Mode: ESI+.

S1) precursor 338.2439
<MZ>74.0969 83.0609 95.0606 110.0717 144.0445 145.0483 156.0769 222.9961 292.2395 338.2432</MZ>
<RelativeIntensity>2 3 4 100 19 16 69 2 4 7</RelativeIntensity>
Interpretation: [M+H]+ of C18H31N3O3; a weak lead is 2-(dodecanoylamino)-3-(1H-imidazol-5-yl)propanoic acid, CCCCCCCCCCCC(=O)NC(Cc1cnc[nH]1)C(=O)O or something close to it. Likely class: Carboxylic acids and derivatives. Confidence 0.60. Retention 228 s.
Annotated peaks: m/z 338.2432 precursor; m/z 156.0769 C6H10N3O2+; m/z 144.0445 C9H6NO+; m/z 110.0717 C5H8N3+
Ranked candidates for C18H31N3O3 [M+H]+: 2-(dodecanoylamino)-3-(1H-imidazol-5-yl)propanoic acid, CCCCCCCCCCCC(=O)NC(Cc1cnc[nH]1)C(=O)O 0.60; something else 0.40

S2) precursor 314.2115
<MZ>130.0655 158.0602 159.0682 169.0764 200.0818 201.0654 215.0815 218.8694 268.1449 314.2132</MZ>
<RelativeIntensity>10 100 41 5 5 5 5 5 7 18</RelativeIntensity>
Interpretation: Tentative composition C20H28NO2+. Confidence 0.65. Retention 260 s.
Annotated peaks: m/z 314.2132 precursor; m/z 159.0682 C10H9NO+•; m/z 158.0602 C10H8NO+; m/z 130.0655 C9H8N+

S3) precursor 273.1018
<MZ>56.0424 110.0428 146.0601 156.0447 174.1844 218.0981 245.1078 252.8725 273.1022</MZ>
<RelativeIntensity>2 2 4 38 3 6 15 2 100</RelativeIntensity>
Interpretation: Formula candidates: C18H13N2O+ (59% of fragment height). Mass differences fit CO to 245.1078. Fragments with one fitting formula: 146.0601 C9H8NO+. Retention 266 s.

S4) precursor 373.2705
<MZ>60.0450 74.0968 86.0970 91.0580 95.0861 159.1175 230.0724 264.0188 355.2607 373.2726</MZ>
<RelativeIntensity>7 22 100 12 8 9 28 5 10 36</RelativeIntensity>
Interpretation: Formula candidates: C19H37N2O5+ (66% of fragment height). If right, neutral C19H36N2O5, [M+H]+. Assuming C19H37N2O5+: assigned ions: 355.2607 C19H35N2O4+, 159.1175 C12H15+, 95.0861 C7H11+, 86.0970 C5H12N+, 74.0968 C4H12N+, 60.0450 C2H6NO+. Mass differences fit H2O to 355.2607. Retention 268 s.

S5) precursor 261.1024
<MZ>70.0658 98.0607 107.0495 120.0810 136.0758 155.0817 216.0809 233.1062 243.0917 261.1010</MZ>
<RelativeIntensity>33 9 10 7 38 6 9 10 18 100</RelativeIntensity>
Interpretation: Mass differences fit H2O to 243.0917, CH3NO to 216.0809. Fragments with one fitting formula: 155.0817 C7H11N2O2+, 136.0758 C8H10NO+, 120.0810 C8H10N+, 107.0495 C7H7O+, 98.0607 C5H8NO+. Commonly read as 136.0758 (tyrosine immonium), 120.0810 (phenylalanine immonium), though other structures fit. Retention 270 s.

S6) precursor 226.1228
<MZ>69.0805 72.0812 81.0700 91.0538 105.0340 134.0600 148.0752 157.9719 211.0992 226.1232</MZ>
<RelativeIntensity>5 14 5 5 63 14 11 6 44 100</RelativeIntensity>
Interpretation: Tentatively [4-(dimethylamino)phenyl]-phenylmethanone, CN(C)c1ccc(C(=O)c2ccccc2)cc1 (C15H15NO, [M+H]+). Likely class: Benzene and substituted derivatives. Confidence 0.70. Retention 277 s.
Annotated peaks: m/z 226.1232 precursor; m/z 211.0992 C14H13NO+•; m/z 148.0752 C9H10NO+ loss of C6H6; m/z 134.0600 C8H8NO+ loss of C7H8; m/z 105.0340 C7H5O+; m/z 91.0538 C7H7+; m/z 81.0700 C6H9+; m/z 72.0812 C4H10N+
Ranked candidates for C15H15NO [M+H]+: [4-(dimethylamino)phenyl]-phenylmethanone, CN(C)c1ccc(C(=O)c2ccccc2)cc1 0.70; something else 0.30

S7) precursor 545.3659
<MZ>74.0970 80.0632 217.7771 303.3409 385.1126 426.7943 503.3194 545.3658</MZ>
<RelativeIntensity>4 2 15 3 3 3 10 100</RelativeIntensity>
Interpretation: Composition C27H54NaO9+; not identified further. Another ion of the same compound would help confirm this. Retention 291 s.

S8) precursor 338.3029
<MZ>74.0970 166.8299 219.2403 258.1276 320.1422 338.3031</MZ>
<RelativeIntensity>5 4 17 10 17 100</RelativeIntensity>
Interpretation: Composition C19H41NNaO2+; not identified further. Another ion of the same compound would help confirm this. Retention 297 s.

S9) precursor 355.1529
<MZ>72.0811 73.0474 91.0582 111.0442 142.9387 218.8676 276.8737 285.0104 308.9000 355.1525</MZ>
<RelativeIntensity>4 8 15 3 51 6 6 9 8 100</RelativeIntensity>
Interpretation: Fragments with one fitting formula: 111.0442 C6H7O2+, 72.0811 C4H10N+. Retention 297 s.

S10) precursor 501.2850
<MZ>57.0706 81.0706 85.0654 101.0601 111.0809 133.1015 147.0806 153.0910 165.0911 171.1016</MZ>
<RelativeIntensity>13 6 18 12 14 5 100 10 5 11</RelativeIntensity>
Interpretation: Formula candidates: C29H41O7+ (70% of fragment height). Assuming C29H41O7+: fragment formulas: 171.1016 C9H15O3+, 165.0911 C10H13O2+, 153.0910 C9H13O2+, 147.0806 C10H11O+, 133.1015 C10H13+, 111.0809 C7H11O+, 101.0601 C5H9O2+, 85.0654 C5H9O+, 81.0706 C6H9+, 57.0706 C4H9+. Retention 315 s.

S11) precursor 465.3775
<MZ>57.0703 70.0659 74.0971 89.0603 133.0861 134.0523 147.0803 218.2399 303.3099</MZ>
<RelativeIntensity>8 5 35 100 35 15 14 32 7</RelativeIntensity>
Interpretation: Likely formula C25H52O7 ([M+H]+, ion C25H53O7+). Confidence 0.75. Retention 326 s.
Annotated peaks: m/z 147.0803 C10H11O+; m/z 57.0703 C4H9+
Ranked candidates for C25H52O7 [M+H]+: CCCCCCCCCCCCCOCCOCCOCCOCCOCCOCCO 0.51; CC(C)CCCCCCCCCCOCCOCCOCCOCCOCCOCCO 0.04; something else 0.45

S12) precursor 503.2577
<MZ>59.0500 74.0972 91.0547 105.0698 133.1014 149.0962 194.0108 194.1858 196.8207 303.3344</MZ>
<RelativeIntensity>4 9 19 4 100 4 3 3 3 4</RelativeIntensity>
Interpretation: Formula candidates: C27H39N2O5S+ (60% of fragment height); C35H35O3+ (60% of fragment height). Fragments with one fitting formula: 133.1014 C10H13+, 91.0547 C7H7+. Commonly read as 91.0547 (benzyl or tropylium), though other structures fit. Retention 333 s.

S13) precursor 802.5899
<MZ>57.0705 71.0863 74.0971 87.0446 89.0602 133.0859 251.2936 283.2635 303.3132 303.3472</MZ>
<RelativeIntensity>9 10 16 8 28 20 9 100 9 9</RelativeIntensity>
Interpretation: [M+NH4]+ of C40H80O14; a weak lead is CCCCCCCCCCCCCCCC(=O)OCCOCCOCCOCCOCCOCCOCCOCCOCCOCCOCCOCCO or something close to it. A better scan would help confirm this. Confidence 0.67. Retention 336 s.
Annotated peaks: m/z 283.2635 C18H35O2+; m/z 133.0859 C6H13O3+; m/z 89.0602 C4H9O2+; m/z 87.0446 C4H7O2+; m/z 71.0863 C5H11+; m/z 57.0705 C4H9+
Ranked candidates for C40H80O14 [M+NH4]+: CCCCCCCCCCCCCCCC(=O)OCCOCCOCCOCCOCCOCCOCCOCCOCCOCCOCCOCCO 0.67; something else 0.33

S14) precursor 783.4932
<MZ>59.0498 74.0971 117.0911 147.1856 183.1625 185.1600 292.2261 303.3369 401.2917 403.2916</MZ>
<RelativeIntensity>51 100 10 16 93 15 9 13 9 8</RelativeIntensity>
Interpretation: Fragments with one fitting formula: 117.0911 C6H13O2+. Retention 343 s.

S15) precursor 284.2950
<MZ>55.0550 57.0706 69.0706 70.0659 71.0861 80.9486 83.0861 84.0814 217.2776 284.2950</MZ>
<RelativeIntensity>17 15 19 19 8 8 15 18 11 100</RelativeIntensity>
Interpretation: Likely formula C18H37NO ([M+H]+, ion C18H38NO+). Confidence 0.88. Retention 362 s.
Annotated peaks: m/z 284.2950 precursor; m/z 84.0814 C5H10N+; m/z 83.0861 C6H11+; m/z 71.0861 C5H11+; m/z 70.0659 C4H8N+; m/z 69.0706 C5H9+; m/z 57.0706 C4H9+; m/z 55.0550 C4H7+
Ranked candidates for C18H37NO [M+H]+: N-octadecylidenehydroxylamine, CCCCCCCCCCCCCCCCCC=NO 0.18; something else 0.82

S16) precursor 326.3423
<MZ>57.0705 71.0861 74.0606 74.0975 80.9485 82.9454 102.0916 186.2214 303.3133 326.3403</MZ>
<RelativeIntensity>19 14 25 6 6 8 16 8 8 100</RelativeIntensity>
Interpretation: Fragments with one fitting formula: 102.0916 C5H12NO+, 74.0606 C3H8NO+, 71.0861 C5H11+. Retention 365 s.

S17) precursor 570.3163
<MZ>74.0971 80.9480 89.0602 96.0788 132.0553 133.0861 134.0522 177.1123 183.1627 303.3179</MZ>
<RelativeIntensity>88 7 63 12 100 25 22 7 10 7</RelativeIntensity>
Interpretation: Fragments with one fitting formula: 133.0861 C6H13O3+, 89.0602 C4H9O2+. Commonly read as 133.0861 (polyethylene glycol unit), 89.0602 (polyethylene glycol unit), though other structures fit. Retention 377 s.

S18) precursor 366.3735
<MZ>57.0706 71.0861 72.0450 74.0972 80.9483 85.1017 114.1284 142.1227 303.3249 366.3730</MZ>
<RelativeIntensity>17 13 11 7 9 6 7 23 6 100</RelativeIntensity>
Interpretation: Likely formula C24H47NO ([M+H]+, ion C24H48NO+). Confidence 0.70. Retention 386 s.
Annotated peaks: m/z 366.3730 precursor; m/z 142.1227 C8H16NO+; m/z 114.1284 C7H16N+; m/z 85.1017 C6H13+; m/z 74.0972 C4H12N+; m/z 72.0450 C3H6NO+; m/z 71.0861 C5H11+; m/z 57.0706 C4H9+

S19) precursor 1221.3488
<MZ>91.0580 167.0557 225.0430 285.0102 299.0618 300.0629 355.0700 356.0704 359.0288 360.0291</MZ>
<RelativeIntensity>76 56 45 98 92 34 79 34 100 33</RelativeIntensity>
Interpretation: Reads as siloxane background ion. Confidence 0.95. Retention 389 s.

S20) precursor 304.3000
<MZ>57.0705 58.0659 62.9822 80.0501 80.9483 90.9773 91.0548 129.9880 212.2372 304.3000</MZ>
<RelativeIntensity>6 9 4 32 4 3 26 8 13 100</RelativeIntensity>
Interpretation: [M]+ of C21H38N; probably Benzododecinium, CCCCCCCCCCCC[N+](C)(C)Cc1ccccc1 or a near isomer. Confidence 0.71. Retention 393 s.
Annotated peaks: m/z 304.3000 precursor; m/z 212.2372 C14H30N+ loss of C7H8; m/z 91.0548 C7H7+; m/z 80.0501 C5H6N+; m/z 58.0659 C3H8N+; m/z 57.0705 C4H9+
Ranked candidates for C21H38N [M]+: Benzododecinium, CCCCCCCCCCCC[N+](C)(C)Cc1ccccc1 0.71; Cetylpyridinium, CCCCCCCCCCCCCCCC[n+]1ccccc1 0.06; something else 0.23

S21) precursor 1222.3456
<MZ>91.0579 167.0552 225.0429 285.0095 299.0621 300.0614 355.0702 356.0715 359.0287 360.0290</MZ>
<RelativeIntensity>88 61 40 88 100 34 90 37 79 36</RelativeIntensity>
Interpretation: Reads as siloxane background ion. Confidence 0.95. Retention 395 s.

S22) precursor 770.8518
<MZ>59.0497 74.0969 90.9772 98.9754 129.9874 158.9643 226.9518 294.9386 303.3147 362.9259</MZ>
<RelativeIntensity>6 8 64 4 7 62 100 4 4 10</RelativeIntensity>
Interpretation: Fragments with one fitting formula: 74.0969 C4H12N+, 59.0497 C3H7O+. Retention 407 s.

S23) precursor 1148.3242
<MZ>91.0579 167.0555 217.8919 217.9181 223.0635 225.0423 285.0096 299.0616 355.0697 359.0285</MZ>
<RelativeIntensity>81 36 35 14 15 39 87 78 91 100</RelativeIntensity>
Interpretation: Reads as siloxane background ion. Confidence 0.95. Retention 446 s.

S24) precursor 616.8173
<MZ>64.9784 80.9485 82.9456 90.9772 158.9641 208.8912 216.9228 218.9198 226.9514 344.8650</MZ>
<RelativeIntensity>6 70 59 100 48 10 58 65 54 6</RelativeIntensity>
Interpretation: Reads as inorganic or metal-containing ion. Confidence 0.80. Retention 453 s.

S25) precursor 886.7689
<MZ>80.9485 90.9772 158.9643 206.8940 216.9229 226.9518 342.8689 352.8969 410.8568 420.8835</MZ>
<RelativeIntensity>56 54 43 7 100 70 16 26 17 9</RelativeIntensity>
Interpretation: Reads as salt cluster ion (C11H11O22Cl2Na14+). Confidence 0.71. Retention 453 s.

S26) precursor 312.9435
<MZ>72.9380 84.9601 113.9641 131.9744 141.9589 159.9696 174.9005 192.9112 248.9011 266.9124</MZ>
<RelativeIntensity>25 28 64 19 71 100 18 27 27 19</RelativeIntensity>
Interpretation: Reads as inorganic or metal-containing ion. Confidence 0.80. Retention 458 s.

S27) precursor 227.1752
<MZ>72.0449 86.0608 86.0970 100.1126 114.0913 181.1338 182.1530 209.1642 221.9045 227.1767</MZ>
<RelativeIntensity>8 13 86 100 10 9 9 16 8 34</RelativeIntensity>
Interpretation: Likely formula C12H22N2O2 ([M+H]+, ion C12H23N2O2+). Confidence 0.85. Retention 472 s.
Annotated peaks: m/z 227.1767 precursor; m/z 181.1338 C10H17N2O+ loss of C2H6O; m/z 114.0913 C6H12NO+; m/z 100.1126 C6H14N+; m/z 86.0970 C5H12N+; m/z 86.0608 C4H8NO+; m/z 72.0449 C3H6NO+
Ranked candidates for C12H22N2O2 [M+H]+: Cyclo(L-leucyl-leucyl), CC(C)CC1NC(=O)C(CC(C)C)NC1=O 0.12; Cyclo-(Leu-Ile), CCC(C)C1N=C(O)C(CC(C)C)N=C1O 0.04; cyclo(L-isoleucyl-isoleucyl), CCC(C)C1NC(=O)C(C(C)CC)NC1=O 0.03; something else 0.81

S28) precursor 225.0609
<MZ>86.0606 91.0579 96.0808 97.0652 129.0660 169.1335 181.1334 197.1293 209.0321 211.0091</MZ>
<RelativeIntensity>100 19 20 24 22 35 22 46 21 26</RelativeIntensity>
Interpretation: Fragments with one fitting formula: 129.0660 C5H9N2O2+, 86.0606 C4H8NO+. Retention 487 s.

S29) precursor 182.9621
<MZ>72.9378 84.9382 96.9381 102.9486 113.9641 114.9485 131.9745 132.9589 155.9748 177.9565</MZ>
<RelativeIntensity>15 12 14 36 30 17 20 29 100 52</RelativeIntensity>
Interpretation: Reads as inorganic or metal-containing ion. Confidence 0.80. Retention 515 s.

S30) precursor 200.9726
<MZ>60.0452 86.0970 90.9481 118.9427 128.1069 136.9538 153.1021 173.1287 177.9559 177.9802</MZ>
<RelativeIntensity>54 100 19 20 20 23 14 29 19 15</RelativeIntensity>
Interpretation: No confident match or formula. Retention 516 s.

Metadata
Source: Bacillus subtilis
Treatment: sulfadimethoxine
Study: ChemProp2-Xenobiotic Metabolism
MassIVE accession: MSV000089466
